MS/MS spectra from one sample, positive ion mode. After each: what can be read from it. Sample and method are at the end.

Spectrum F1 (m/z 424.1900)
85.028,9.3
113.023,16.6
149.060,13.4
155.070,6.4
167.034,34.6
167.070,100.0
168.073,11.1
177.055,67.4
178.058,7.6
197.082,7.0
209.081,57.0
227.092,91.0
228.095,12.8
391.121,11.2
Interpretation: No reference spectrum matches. Tentative formulas, best first: C20H30N3O5S+, score 0.14. Low-mass fragments fit 113.023 C5H5O3+, 85.028 C4H5O2+. It comes off at 24 s.

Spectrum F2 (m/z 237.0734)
55.935,1.4
73.029,2.8 = C3H5O2+
85.029,2.6 = C4H5O2+
87.044,3.1 = C4H7O2+
97.028,2.1 = C5H5O2+
127.039,2.2 = C6H7O3+
137.059,3.3 = C8H9O2+
150.055,2.5
155.070,1.4 = C8H11O3+ (loss of C2H3NaO2)
165.056,1.7 = C9H9O3+ (loss of CH5NaO2)
196.953,1.3
201.076,2.7 = C9H13O5+ (loss of CHNa)
213.923,3.3
237.073,100.0 = C10H14NaO5+ precursor
Interpretation: Tentative composition C10H14NaO5+. Estimated probability 0.67. It comes off at 25 s.

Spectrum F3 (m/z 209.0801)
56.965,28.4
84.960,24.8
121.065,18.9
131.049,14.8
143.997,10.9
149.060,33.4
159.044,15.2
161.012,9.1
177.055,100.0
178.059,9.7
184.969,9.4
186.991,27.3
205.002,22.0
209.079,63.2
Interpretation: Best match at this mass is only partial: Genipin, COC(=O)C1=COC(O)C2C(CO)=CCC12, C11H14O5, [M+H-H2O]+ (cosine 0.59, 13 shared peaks). Tentative formulas, best first: C11H13O4+, score 0.74. If C11H13O4+: assigned ions: 177.055 C10H9O3+, 159.044 C10H7O2+, 149.060 C9H9O2+, 131.049 C9H7O+, 121.065 C8H9O+. Losses from the precursor: CH4O to 177.055, C2H4O2 to 149.060. It comes off at 28 s.

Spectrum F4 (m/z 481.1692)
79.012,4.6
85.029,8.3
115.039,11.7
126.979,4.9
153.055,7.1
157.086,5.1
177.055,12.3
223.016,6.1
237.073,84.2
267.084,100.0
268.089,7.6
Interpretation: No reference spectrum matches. Formula: undetermined. Low-mass fragments fit 115.039 C5H7O3+, 85.029 C4H5O2+. It comes off at 28 s.

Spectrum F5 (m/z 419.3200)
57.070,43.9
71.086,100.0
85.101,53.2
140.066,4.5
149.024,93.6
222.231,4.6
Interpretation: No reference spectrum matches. Tentative formulas, best first: C23H47O4S+, score 0.16. Low-mass fragments fit 85.101 C6H13+, 71.086 C5H11+, 57.070 C4H9+. It comes off at 33 s.

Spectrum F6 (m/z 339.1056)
67.054,2.7 = C5H7+
85.029,1.1
95.049,17.2 = C6H7O+
96.053,1.0
105.033,2.1 = C7H5O+
123.044,13.4 = C7H7O2+
124.048,1.8
141.055,28.8 = C7H9O3+
142.058,2.6
159.065,5.5 = C7H11O4+
160.068,0.7
185.042,2.5 = C6H10NaO5+
205.048,1.2 = C9H10NaO4+
339.105,100.0 = C14H20NaO8+ precursor
Interpretation: [M+Na]+ of C14H20O8; a weak lead is 2-Hydroxy-4-(2-hydroxyethyl)phenyl-beta-D-glucopyranoside, OCCc1ccc(OC2OC(CO)C(O)C(O)C2O)c(O)c1 or something close to it. Another ion of the same compound would help confirm this. Estimated probability 0.52. It comes off at 33 s.

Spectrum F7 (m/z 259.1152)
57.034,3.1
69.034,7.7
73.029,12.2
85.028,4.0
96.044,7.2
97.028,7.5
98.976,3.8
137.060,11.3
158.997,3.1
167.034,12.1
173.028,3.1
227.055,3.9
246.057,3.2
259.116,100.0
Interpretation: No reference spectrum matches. Formula: undetermined. Low-mass fragments fit 73.029 C3H5O2+, 69.034 C4H5O+, 57.034 C3H5O+. It comes off at 34 s.

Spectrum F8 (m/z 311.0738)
69.034,3.2 = C4H5O+
85.029,3.4 = C4H5O2+
115.037,3.9 = C3H8NaO3+
131.070,4.9 = C6H11O3+
149.022,17.3 = C6H6NaO3+
156.079,4.2
170.058,4.8 = C8H10O4+•
185.042,6.5 = C6H10NaO5+
230.762,3.5
243.056,3.4
257.036,4.8
269.034,5.4
288.927,13.2
311.074,100.0 = C12H16NaO8+ precursor
Interpretation: C12H16NaO8+; most likely C12H16O8 as [M+Na]+. No structure assigned. Estimated probability 0.87. It comes off at 34 s.

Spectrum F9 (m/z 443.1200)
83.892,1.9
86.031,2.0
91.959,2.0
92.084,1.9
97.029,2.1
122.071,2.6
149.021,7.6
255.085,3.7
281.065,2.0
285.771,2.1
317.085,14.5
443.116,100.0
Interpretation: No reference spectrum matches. Tentative formulas, best first: C20H19N4O8+, score 0.09. Low-mass fragments fit 97.029 C5H5O2+. It comes off at 36 s.

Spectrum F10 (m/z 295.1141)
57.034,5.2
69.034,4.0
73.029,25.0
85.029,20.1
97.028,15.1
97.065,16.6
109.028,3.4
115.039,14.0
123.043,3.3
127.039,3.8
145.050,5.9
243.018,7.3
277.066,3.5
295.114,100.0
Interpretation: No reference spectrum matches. Formula: undetermined. Low-mass fragments fit 115.039 C5H7O3+, 85.029 C4H5O2+, 73.029 C3H5O2+, 69.034 C4H5O+, 57.034 C3H5O+. It comes off at 38 s.

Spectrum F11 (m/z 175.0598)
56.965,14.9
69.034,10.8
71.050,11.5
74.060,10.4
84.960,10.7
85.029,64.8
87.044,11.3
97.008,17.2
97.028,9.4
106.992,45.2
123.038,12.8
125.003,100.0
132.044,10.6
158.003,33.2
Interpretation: Tentative composition C7H11O5+. Some main peaks are unassigned, so the spectrum may be mixed. It comes off at 40 s.

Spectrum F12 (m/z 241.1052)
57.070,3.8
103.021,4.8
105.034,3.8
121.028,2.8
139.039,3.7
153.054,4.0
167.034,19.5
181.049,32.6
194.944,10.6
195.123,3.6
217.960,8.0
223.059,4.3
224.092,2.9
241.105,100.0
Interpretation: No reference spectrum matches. Formula: undetermined. Low-mass fragments fit 57.070 C4H9+. It comes off at 41 s.

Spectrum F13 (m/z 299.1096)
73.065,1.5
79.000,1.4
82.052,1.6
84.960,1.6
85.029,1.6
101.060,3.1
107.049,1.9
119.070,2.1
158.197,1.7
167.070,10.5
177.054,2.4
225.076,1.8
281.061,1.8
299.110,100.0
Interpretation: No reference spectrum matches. Tentative formulas, best first: C12H20NaO7+, score 0.13. Low-mass fragments fit 119.070 C5H11O3+, 107.049 C7H7O+, 85.029 C4H5O2+, 73.065 C4H9O+. It comes off at 41 s.

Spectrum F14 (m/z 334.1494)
60.019,2.6
75.879,3.1
85.029,25.9 = C4H5O2+
95.086,3.3
102.951,3.0
107.049,5.4 = C7H7O+
127.038,5.8 = C6H7O3+
137.060,100.0 = C8H9O2+
138.064,6.1
139.039,7.7 = C7H7O3+
145.050,6.4 = C6H9O4+
155.033,3.0
171.065,17.7 = C8H11O4+
225.076,3.4
Interpretation: [M+NH4]+ of C14H20O8; a weak lead is vanilloloside, COc1cc(CO)ccc1OC1OC(CO)C(O)C(O)C1O or something close to it. Estimated probability 0.63. It comes off at 44 s.
Candidates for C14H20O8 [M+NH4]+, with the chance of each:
  vanilloloside, COc1cc(CO)ccc1OC1OC(CO)C(O)C(O)C1O 0.12
  2-Hydroxy-4-(2-hydroxyethyl)phenyl-beta-D-glucopyranoside, OCCc1ccc(OC2OC(CO)C(O)C(O)C2O)c(O)c1 0.09
  OCC1OC(OCCc2ccc(O)cc2O)C(O)C(O)C1O 0.03
  something else 0.76

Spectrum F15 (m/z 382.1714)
90.055,2.6
121.065,100.0 = C8H9O+
122.068,7.4
149.060,2.0
167.070,11.6 = C9H11O3+
185.081,39.1 = C9H13O4+
186.083,3.4
220.118,9.6 = C9H18NO5+
Interpretation: C15H28NO10+; most likely C15H24O10 as [M+NH4]+. No structure assigned. A better scan would help confirm this. Estimated probability 0.86. It comes off at 44 s.

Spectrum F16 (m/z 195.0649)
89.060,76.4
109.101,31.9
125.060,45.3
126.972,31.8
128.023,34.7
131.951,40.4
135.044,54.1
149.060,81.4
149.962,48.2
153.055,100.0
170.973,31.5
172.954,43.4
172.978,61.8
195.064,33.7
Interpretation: The ion is C10H11O4+. It comes off at 44 s.

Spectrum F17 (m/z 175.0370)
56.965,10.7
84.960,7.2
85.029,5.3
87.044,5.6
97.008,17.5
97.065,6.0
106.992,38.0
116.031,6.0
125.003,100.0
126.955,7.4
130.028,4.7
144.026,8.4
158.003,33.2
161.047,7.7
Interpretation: The ion is C8H8NaO3+. Another ion of the same compound would help confirm this. Some main peaks are unassigned, so the spectrum may be mixed. It comes off at 45 s.

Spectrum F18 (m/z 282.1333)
56.965,2.8
57.070,3.1 = C4H9+
84.960,1.9
87.044,27.2 = C4H7O2+
137.061,1.9 = C8H9O2+
178.086,15.4 = C10H12NO2+
196.097,34.8 = C10H14NO3+ (loss of C4H6O2)
197.048,3.7
197.100,7.5
199.216,1.8
215.059,3.0
241.039,15.3
259.050,18.4
282.133,100.0 = C14H20NO5+ precursor
Interpretation: C14H20NO5+; most likely C14H19NO5 as [M+H]+. No structure assigned. Estimated probability 0.71. It comes off at 46 s.
Candidates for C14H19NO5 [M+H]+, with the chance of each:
  Sanfetrinem, COC1CCCC2C1=C(C(=O)O)N1C(=O)C(C(C)O)C21 0.52
  COC1CCC2C(=C(C(=O)O)N3C(=O)C(C(C)O)C23)C1 0.08
  something else 0.40

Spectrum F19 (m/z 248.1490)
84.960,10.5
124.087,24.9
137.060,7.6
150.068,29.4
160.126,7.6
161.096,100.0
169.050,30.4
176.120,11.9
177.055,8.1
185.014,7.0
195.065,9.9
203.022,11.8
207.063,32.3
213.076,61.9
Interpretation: Tentative composition C11H22NO5+. Another ion of the same compound would help confirm this. It comes off at 52 s.

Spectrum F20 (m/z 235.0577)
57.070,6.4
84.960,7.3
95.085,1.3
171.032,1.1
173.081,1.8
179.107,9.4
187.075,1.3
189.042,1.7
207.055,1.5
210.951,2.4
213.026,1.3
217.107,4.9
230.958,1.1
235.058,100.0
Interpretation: Tentative composition C10H12NaO5+. Another ion of the same compound would help confirm this. It comes off at 55 s.

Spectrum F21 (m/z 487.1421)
54.057,1.9
90.977,2.4
140.068,12.0
192.040,24.5 = C8H9NaO4+•
193.047,2.2 = C8H10NaO4+
218.122,2.2
234.751,2.6
245.780,2.5
295.152,2.4 = C14H24NaO5+
315.864,2.1
317.084,9.0 = C11H18NaO9+
487.142,100.0 = C19H28NaO13+ precursor
Interpretation: Tentative composition C19H28NaO13+. Estimated probability 0.52. It comes off at 55 s.

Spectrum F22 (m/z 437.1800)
67.047,5.4
149.023,39.0
151.177,5.5
173.992,5.5
185.948,7.5
209.079,100.0 = C7H14KN4O+
210.818,7.3
251.089,36.8
Interpretation: Tentative composition C18H30KN4O6+. Another ion of the same compound would help confirm this. Estimated probability 0.80. It comes off at 57 s.

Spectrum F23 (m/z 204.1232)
60.045,17.3
84.960,15.3
95.086,12.8 = C7H11+
105.070,26.2 = C8H9+ (loss of CH9NO4)
107.050,30.5 = C7H7O+ (loss of C2H11NO3)
123.081,34.8 = C8H11O+ (loss of CH7NO3)
128.951,29.1
139.982,15.7
143.071,33.2 = C7H11O3+ (loss of C2H7NO)
149.024,15.2
151.075,65.4 = C9H11O2+ (loss of 2 H2O + NH3)
163.941,37.2
169.086,100.0 = C9H13O3+ (loss of H2O + NH3)
181.951,21.5
Interpretation: Tentative composition C9H18NO4+. Estimated probability 0.87. It comes off at 58 s.

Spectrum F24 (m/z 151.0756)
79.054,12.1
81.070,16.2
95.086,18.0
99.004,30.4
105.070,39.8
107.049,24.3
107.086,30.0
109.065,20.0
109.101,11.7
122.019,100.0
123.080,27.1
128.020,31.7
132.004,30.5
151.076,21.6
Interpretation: C9H11O2+; most likely C9H10O2 as [M+H]+. No structure assigned. It comes off at 58 s.

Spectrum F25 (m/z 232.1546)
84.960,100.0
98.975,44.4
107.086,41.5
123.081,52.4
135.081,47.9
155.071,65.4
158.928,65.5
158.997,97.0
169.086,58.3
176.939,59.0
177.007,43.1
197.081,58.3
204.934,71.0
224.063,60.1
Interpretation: Tentative composition C11H22NO4+. Some main peaks are unassigned, so the spectrum may be mixed. It comes off at 58 s.

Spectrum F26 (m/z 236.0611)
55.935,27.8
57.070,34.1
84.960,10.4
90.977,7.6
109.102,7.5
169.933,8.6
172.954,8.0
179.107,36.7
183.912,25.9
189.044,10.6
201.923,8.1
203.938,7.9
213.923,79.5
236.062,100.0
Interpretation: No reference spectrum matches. Formula: undetermined. Low-mass fragments fit 57.070 C4H9+. It comes off at 61 s.

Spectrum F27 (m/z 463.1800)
69.034,12.7 = C4H5O+
71.049,33.5 = C4H7O+
75.044,6.4 = C3H7O2+
85.029,100.0 = C4H5O2+
91.057,6.5
97.029,11.8 = C5H5O2+
127.039,6.9 = C6H7O3+
129.055,43.7 = C6H9O3+
137.060,53.7 = C8H9O2+
147.065,19.9 = C6H11O4+
179.071,20.2 = C10H11O3+
203.070,10.8 = C12H11O3+
221.082,5.5 = C12H13O4+
263.090,5.8
Interpretation: [M+H]+ of C20H30O12; probably Forsythoside E, CC1OC(OCC2OC(OCCc3ccc(O)c(O)c3)C(O)C(O)C2O)C(O)C(O)C1O or a near isomer. Likely class: Organooxygen compounds. Estimated probability 0.84. It comes off at 66 s.

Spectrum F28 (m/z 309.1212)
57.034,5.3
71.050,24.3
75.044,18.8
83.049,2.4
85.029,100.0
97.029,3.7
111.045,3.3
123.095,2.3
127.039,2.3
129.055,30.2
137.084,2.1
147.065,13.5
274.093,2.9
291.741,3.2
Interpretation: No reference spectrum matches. Formula: undetermined. Low-mass fragments fit 85.029 C4H5O2+, 75.044 C3H7O2+, 71.050 C4H7O+, 57.034 C3H5O+. It comes off at 67 s.

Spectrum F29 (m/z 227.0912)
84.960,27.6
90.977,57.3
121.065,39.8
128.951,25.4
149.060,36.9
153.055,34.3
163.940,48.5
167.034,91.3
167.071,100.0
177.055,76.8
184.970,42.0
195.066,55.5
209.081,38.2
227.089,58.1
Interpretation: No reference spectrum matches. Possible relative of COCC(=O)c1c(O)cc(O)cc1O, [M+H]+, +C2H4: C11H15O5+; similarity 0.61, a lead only. Tentative formulas, best first: C11H15O5+, score 0.87. Top candidate: [M+H]+ of C11H14O5. If C11H15O5+: fragment formulas: 209.081 C11H13O4+, 195.066 C10H11O4+, 177.055 C10H9O3+, 167.071 C9H11O3+, 167.034 C8H7O4+, 153.055 C8H9O3+, 149.060 C9H9O2+, 121.065 C8H9O+. Losses from the precursor: H2O to 209.081, CH4O to 195.066, C2H4O2 to 167.071. It comes off at 75 s.

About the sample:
MS platform: Q Exactive
Sample metadata: run type: medium control; material: bedding
Study: ONR RatStudy
